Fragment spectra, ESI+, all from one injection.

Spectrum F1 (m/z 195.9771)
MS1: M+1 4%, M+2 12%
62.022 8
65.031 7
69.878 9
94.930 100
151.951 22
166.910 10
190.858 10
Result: Reads as inorganic or metal-containing ion. tR 9.7 min. Collision energy 40.

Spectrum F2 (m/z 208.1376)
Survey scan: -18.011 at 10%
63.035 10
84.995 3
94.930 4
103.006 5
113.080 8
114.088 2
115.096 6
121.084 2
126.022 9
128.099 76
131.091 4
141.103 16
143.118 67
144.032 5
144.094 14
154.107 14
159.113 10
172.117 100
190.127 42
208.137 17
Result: Mass differences fit H2O to 190.127, 2 H2O to 172.117, 3 H2O to 154.107. tR 9.8 min. Collision energy 40.

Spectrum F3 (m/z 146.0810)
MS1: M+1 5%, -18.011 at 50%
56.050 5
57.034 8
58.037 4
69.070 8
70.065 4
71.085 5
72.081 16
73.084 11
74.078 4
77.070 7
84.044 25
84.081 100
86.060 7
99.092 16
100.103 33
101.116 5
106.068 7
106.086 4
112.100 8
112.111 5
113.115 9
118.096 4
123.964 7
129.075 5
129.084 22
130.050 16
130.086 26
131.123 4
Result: C6H12NO3+; most likely C6H11NO3 as [M+H]+. No structure assigned. tR 9.8 min. Collision energy 40.
Fragment ions: 56.050 C3H6N+ loss of C3H6O3 | 57.034 C3H5O+ loss of C3H7NO2 | 69.070 C5H9+ loss of CH3NO3 | 70.065 C4H8N+ loss of C2H4O3 | 71.085 C5H11+ loss of CHNO3 | 72.081 C4H10N+ loss of C2H2O3 | 84.044 C4H6NO+ loss of C2H6O2 | 84.081 C5H10N+ loss of CH2O3 | 86.060 C4H8NO+ loss of C2H4O2 | 130.050 C5H8NO3+ loss of CH4

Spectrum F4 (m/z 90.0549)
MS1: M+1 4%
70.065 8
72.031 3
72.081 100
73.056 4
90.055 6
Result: Best ion formula, uncertain: C3H8NO2+. Much of the strong signal is not assigned to this ion. tR 9.8 min. Collision energy 40.

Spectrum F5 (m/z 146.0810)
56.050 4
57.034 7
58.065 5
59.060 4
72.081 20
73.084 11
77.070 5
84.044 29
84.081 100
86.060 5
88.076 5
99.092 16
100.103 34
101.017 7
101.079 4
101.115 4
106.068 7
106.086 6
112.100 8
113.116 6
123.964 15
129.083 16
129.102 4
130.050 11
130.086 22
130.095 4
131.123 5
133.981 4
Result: C6H12NO3+; most likely C6H11NO3 as [M+H]+. No structure assigned. The spectrum may be mixed. tR 10.0 min. Collision energy 40.
Fragment ions: 56.050 C3H6N+ loss of C3H6O3 | 57.034 C3H5O+ loss of C3H7NO2 | 58.065 C3H8N+ loss of C3H4O3 | 72.081 C4H10N+ loss of C2H2O3 | 84.044 C4H6NO+ loss of C2H6O2 | 84.081 C5H10N+ loss of CH2O3 | 86.060 C4H8NO+ loss of C2H4O2 | 88.076 C4H10NO+ loss of C2H2O2 | 130.050 C5H8NO3+ loss of CH4

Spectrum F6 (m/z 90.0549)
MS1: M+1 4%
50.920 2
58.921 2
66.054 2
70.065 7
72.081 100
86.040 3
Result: Best ion formula, uncertain: C3H8NO2+. Much of the strong signal is not assigned to this ion. tR 10.1 min. Collision energy 40.

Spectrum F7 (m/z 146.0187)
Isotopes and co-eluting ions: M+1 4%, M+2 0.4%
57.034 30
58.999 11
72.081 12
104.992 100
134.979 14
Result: Unassigned. tR 10.1 min. Collision energy 40.

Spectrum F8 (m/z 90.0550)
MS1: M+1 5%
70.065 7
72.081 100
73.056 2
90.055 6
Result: Best ion formula, uncertain: C3H8NO2+. Much of the strong signal is not assigned to this ion. tR 10.3 min. Collision energy 40.

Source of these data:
Source: Mus musculus
Acquired on: Thermo Q Exactive Orbitrap
Genotype: wild type
Extract: 80% methanol
Treatment: none (no isotopic labeling)
Strain: Rx-GFP knock-in EB5 embryonic stem cell line
Material: embryonic stem cell derived eye organoids
This injection: chromatography: HILIC; XBridge BEH Amide (100 x 3.0mm, 3.5um)
Project: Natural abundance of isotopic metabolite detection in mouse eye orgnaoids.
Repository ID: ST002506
